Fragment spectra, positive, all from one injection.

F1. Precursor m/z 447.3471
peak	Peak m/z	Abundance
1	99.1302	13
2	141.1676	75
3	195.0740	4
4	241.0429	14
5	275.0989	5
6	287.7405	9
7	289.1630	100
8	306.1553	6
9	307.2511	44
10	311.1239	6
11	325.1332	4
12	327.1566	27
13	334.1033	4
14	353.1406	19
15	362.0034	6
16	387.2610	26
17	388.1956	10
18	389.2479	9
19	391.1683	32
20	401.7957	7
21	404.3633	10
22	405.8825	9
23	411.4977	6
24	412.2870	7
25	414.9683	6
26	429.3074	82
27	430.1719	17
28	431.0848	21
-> Ion formula probably C28H47O4+. Some main peaks are unassigned, so the spectrum may be mixed. It comes off at 744 s.

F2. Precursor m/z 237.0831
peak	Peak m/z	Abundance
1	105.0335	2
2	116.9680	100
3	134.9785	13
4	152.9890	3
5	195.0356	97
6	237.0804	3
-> Likely calcium adduct ion: CaC8H21O3S+. Estimated probability 0.93. It comes off at 744 s.

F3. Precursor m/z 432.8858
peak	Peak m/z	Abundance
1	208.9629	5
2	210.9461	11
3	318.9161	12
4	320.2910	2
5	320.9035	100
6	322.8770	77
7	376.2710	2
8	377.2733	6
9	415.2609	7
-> Likely inorganic or metal-containing ion. A better scan would help confirm this. Estimated probability 0.78. It comes off at 755 s.

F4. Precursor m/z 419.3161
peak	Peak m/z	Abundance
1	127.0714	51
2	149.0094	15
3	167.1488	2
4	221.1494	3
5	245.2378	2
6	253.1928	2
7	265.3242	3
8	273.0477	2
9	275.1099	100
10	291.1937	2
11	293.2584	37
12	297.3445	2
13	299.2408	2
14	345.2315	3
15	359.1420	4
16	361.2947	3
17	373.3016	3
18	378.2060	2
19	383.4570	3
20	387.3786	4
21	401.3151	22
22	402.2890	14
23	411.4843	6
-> Ion formula C26H43O4+; adduct and structure open. A better scan would help confirm this. Some main peaks are unassigned, so the spectrum may be mixed. It comes off at 756 s.

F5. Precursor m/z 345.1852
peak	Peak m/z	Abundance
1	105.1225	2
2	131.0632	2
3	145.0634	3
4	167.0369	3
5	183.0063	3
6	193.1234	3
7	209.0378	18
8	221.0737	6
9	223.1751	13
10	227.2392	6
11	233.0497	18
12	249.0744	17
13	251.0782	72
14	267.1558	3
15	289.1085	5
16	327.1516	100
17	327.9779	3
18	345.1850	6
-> Ion formula probably C24H25O2+. A better scan would help confirm this. Some main peaks are unassigned, so the spectrum may be mixed. It comes off at 762 s.

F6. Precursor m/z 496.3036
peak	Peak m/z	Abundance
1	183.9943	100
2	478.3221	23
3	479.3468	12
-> Ion formula probably C23H47NO8P+. It comes off at 769 s.

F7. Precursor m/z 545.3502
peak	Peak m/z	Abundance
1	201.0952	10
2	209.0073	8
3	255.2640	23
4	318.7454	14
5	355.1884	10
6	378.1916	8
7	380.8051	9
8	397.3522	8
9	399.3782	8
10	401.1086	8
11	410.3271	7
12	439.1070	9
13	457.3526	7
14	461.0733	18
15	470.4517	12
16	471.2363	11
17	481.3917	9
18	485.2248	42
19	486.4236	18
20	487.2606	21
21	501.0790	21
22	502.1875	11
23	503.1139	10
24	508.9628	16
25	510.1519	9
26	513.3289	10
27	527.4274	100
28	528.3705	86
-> Ion formula probably C31H50N2O4P+. This ion alone may not settle the call. Some main peaks are unassigned, so the spectrum may be mixed. It comes off at 782 s.

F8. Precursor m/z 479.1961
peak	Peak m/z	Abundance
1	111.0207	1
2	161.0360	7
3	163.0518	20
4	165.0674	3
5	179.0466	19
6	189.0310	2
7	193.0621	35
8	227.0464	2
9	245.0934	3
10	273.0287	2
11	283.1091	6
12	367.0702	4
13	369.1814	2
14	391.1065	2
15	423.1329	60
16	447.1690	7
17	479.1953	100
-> Ion formula probably C21H37O8P2+. Estimated probability 0.58. It comes off at 792 s.
Assigned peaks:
  479.1953 precursor
  447.1690 C20H33O7P2+ loss of CH4O
  423.1329 C17H29O8P2+ loss of C4H8
  367.0702 C13H21O8P2+ loss of C8H16
  283.1091 C14H20O4P+ loss of C7H17O4P
  273.0287 C7H15O7P2+
  245.0934 C11H18O4P+
  193.0621 C7H14O4P+
  179.0466 C6H12O4P+
  165.0674 C6H14O3P+
  163.0518 C6H12O3P+
  161.0360 C6H10O3P+

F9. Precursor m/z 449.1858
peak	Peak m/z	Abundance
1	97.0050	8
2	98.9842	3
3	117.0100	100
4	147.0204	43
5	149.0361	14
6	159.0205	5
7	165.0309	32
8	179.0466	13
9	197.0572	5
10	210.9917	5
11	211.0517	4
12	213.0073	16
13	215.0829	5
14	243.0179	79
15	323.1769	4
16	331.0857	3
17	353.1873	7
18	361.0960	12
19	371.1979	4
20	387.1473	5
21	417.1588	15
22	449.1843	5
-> Ion formula probably C20H35O7P2+. Estimated probability 0.58. It comes off at 794 s.
Assigned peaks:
  449.1843 precursor
  417.1588 C19H31O6P2+ loss of CH4O
  387.1473 C18H29O5P2+ loss of C2H6O2
  361.0960 C15H23O6P2+ loss of C5H12O
  353.1873 C19H30O4P+ loss of CH5O3P
  243.0179 C6H13O6P2+
  215.0829 C10H16O3P+
  213.0073 C5H11O5P2+
  211.0517 C10H12O3P+
  210.9917 C5H9O5P2+
  179.0466 C6H12O4P+
  165.0309 C5H10O4P+
  159.0205 C6H8O3P+
  149.0361 C5H10O3P+
  147.0204 C5H8O3P+
  97.0050 CH6O3P+

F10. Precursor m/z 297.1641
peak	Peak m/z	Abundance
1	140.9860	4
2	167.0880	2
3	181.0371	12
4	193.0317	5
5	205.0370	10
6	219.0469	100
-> Ion formula C23H21+; adduct and structure open. A better scan would help confirm this. Some main peaks are unassigned, so the spectrum may be mixed. It comes off at 796 s.

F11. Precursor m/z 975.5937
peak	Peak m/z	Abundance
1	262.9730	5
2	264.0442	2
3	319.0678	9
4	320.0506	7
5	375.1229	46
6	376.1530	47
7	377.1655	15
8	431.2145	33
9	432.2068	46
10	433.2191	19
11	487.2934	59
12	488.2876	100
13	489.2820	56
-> Ion formula probably C58H87O8P2+. The selected precursor is its M+2 isotope peak. Estimated probability 0.64. It comes off at 802 s.

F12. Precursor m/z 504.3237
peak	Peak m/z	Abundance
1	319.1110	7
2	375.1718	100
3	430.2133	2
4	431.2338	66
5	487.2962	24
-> Ion formula probably C29H47NO4P+. Estimated probability 0.59. It comes off at 806 s.
Assigned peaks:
  487.2962 C29H44O4P+ loss of NH3
  431.2338 C25H36O4P+ loss of C4H11N
  375.1718 C21H28O4P+ loss of C8H19N
Structure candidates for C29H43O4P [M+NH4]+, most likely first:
  CC(C)(C)c1cc2c(c(C(C)(C)C)c1)OP(=O)(O)Oc1c(cc(C(C)(C)C)cc1C(C)(C)C)C2, p=0.38
  not listed, p=0.62

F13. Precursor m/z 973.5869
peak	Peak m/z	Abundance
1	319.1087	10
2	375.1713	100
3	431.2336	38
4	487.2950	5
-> Ion formula probably C58H87O8P2+. Estimated probability 0.83. It comes off at 807 s.
Assigned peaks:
  487.2950 C22H49O7P2+
  319.1087 C17H20O4P+
Structure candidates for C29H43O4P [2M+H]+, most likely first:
  CC(C)(C)c1cc2c(c(C(C)(C)C)c1)OP(=O)(O)Oc1c(cc(C(C)(C)C)cc1C(C)(C)C)C2, p=0.30
  not listed, p=0.70

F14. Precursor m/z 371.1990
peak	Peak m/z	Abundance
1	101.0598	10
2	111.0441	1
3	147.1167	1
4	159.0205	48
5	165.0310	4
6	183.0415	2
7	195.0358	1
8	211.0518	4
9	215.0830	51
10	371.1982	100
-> Likely metal adduct ion. Estimated probability 0.51. It comes off at 819 s.

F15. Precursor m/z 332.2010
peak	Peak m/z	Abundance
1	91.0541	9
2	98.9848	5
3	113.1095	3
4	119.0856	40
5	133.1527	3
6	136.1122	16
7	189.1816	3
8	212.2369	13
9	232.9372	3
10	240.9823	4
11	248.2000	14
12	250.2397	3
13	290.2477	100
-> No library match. No formula scored well. Low-mass fragments fit 136.1122 C9H14N+, 119.0856 C9H11+, 91.0541 C7H7+. It comes off at 826 s.

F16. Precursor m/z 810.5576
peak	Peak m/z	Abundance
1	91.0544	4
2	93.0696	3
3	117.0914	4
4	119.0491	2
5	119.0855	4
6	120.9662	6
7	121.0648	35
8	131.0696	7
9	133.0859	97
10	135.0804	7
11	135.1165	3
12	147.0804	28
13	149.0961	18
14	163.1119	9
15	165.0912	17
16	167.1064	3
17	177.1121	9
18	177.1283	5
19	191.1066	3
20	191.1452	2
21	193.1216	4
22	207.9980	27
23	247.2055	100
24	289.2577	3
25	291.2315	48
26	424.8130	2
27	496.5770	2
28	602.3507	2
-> Tentatively CCCCCCCCCc1ccc(OCCOCCOCCOCCOCCOCCOCCOCCOCCOCCOCCOCCOCCO)cc1 or a related isomer (C41H76O14, [M+NH4]+). Class: Phenol ethers. Estimated probability 0.52. It comes off at 827 s.
Assigned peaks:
  291.2315 C19H31O2+
  247.2055 C17H27O+
  193.1216 C12H17O2+
  177.1283 C12H17O+
  177.1121 C8H17O4+
  165.0912 C10H13O2+
  163.1119 C11H15O+
  149.0961 C10H13O+
  147.0804 C10H11O+
  135.0804 C9H11O+
  133.0859 C6H13O3+
  131.0696 C6H11O3+
  121.0648 C8H9O+
  91.0544 C7H7+
Structure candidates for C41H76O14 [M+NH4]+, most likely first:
  CCCCCCCCCc1ccc(OCCOCCOCCOCCOCCOCCOCCOCCOCCOCCOCCOCCOCCO)cc1, p=0.38
  CCC(C)CCC(CC)c1ccc(OCCOCCOCCOCCOCCOCCOCCOCCOCCOCCOCCOCCOCCO)cc1, p=0.06
  CCCCCCC(C)(C)c1ccc(OCCOCCOCCOCCOCCOCCOCCOCCOCCOCCOCCOCCOCCO)cc1, p=0.05
  CCCCCC(C)(CC)c1ccc(OCCOCCOCCOCCOCCOCCOCCOCCOCCOCCOCCOCCOCCO)cc1, p=0.04
  not listed, p=0.47

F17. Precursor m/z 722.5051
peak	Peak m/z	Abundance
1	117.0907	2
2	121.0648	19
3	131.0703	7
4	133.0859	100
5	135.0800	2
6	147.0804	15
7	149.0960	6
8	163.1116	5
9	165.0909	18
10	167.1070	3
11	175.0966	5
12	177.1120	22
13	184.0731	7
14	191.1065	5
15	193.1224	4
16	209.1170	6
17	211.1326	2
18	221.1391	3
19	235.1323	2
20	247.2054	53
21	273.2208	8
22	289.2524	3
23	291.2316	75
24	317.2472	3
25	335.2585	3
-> Tentatively CCCCCCCCCc1ccc(OCCOCCOCCOCCOCCOCCOCCOCCOCCOCCOCCO)cc1 or a related isomer (C37H68O12, [M+NH4]+). Class: Phenol ethers. Estimated probability 0.53. It comes off at 838 s.
Assigned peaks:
  291.2316 C19H31O2+
  273.2208 C19H29O+
  247.2054 C17H27O+
  209.1170 C12H17O3+
  191.1065 C12H15O2+
  177.1120 C8H17O4+
  175.0966 C8H15O4+
  165.0909 C10H13O2+
  163.1116 C11H15O+
  149.0960 C10H13O+
  147.0804 C10H11O+
  133.0859 C6H13O3+
  131.0703 C6H11O3+
  121.0648 C8H9O+
Structure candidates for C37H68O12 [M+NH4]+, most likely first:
  CCCCCCCCCc1ccc(OCCOCCOCCOCCOCCOCCOCCOCCOCCOCCOCCO)cc1, p=0.34
  CCCCCCC(C)(C)c1ccc(OCCOCCOCCOCCOCCOCCOCCOCCOCCOCCOCCO)cc1, p=0.05
  CCC(C)CCC(CC)c1ccc(OCCOCCOCCOCCOCCOCCOCCOCCOCCOCCOCCO)cc1, p=0.05
  CCCCCC(C)(CC)c1ccc(OCCOCCOCCOCCOCCOCCOCCOCCOCCOCCOCCO)cc1, p=0.04
  not listed, p=0.52

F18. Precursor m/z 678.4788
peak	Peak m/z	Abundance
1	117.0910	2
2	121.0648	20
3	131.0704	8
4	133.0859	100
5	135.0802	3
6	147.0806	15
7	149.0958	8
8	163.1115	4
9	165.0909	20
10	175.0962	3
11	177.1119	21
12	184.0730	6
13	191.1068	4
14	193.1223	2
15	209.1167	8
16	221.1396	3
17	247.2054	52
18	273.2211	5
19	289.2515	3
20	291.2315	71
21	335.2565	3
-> Tentatively CCCCCCCCCc1ccc(OCCOCCOCCOCCOCCOCCOCCOCCOCCOCCO)cc1 or a related isomer (C35H64O11, [M+NH4]+). Class: Phenol ethers. Estimated probability 0.53. It comes off at 842 s.
Assigned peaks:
  291.2315 C19H31O2+
  273.2211 C19H29O+
  247.2054 C17H27O+
  209.1167 C12H17O3+
  177.1119 C8H17O4+
  165.0909 C10H13O2+
  149.0958 C10H13O+
  147.0806 C10H11O+
  133.0859 C6H13O3+
  131.0704 C6H11O3+
  121.0648 C8H9O+
Structure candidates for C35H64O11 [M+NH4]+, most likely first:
  CCCCCCCCCc1ccc(OCCOCCOCCOCCOCCOCCOCCOCCOCCOCCO)cc1, p=0.27
  CC(C)CC(C)CC(C)c1ccc(OCCOCCOCCOCCOCCOCCOCCOCCOCCOCCO)cc1, p=0.06
  CCC(C)CCC(CC)c1ccc(OCCOCCOCCOCCOCCOCCOCCOCCOCCOCCO)cc1, p=0.06
  CCCCCCC(C)(C)c1ccc(OCCOCCOCCOCCOCCOCCOCCOCCOCCOCCO)cc1, p=0.04
  CC(C)CCCCCCc1ccc(OCCOCCOCCOCCOCCOCCOCCOCCOCCOCCO)cc1, p=0.03
  not listed, p=0.54

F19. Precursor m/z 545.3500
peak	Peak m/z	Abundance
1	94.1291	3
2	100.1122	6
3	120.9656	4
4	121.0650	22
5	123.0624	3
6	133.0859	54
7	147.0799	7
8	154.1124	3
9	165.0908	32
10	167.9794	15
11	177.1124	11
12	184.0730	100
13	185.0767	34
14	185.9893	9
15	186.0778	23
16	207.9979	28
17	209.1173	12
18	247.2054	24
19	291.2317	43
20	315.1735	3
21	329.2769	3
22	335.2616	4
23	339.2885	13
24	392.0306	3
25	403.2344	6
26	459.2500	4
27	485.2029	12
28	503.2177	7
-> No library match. No formula scored well. Low-mass fragments fit 133.0859 C6H13O3+, 121.0650 C8H9O+, 100.1122 C6H14N+. It comes off at 845 s.

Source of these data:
Species: Homo sapiens
Mass spectrometer: LTQ Orbitrap Velos
Study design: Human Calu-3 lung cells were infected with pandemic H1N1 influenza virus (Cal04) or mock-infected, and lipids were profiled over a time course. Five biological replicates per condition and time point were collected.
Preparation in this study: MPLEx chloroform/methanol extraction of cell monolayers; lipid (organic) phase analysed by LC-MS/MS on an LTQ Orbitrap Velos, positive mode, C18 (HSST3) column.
Run details: extract: MPLEx chloroform/methanol, organic phase (lipids); treatment: mock infection; material: cultured lung cells, lipid extract; strain: Calu-3; method: lipidomics LC-MS/MS, positive mode, C18 column, LTQ Orbitrap Velos; time: 7 h
Data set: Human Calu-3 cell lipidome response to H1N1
